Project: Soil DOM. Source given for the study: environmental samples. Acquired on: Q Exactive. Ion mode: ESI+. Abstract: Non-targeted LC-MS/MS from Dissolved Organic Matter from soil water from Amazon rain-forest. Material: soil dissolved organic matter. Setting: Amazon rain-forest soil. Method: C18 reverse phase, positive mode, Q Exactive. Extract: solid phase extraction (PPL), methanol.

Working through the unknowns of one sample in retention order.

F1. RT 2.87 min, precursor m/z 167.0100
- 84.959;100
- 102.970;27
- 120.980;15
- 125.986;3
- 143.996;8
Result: Likely calcium adduct ion: CaC3H8N2O2Na+. (p = 0.86)

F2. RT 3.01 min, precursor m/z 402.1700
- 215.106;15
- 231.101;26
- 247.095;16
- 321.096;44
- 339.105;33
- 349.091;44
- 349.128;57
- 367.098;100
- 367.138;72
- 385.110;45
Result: Likely calcium adduct ion: CaC18H33NO4Cl+. (p = 0.59)

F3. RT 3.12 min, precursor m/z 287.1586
- 128.070;25 "C6H10NO2+ (loss of C7H13NO3)"
- 143.070;8 "C7H11O3+ (loss of C6H12N2O2)"
- 177.102;18 "C10H13N2O+ (loss of C3H10O4)"
- 194.080;22 "C10H12NO3+ (loss of C3H11NO2)"
- 195.112;15 "C10H15N2O2+ (loss of C3H8O3)"
- 223.108;10
- 226.107;5
- 237.123;11 "C12H17N2O3+ (loss of CH6O2)"
- 255.133;100 "C12H19N2O4+ (loss of CH4O)"
- 287.160;96 "C13H23N2O5+ precursor"
Result: Ion formula probably C13H23N2O5+. (p = 0.64)
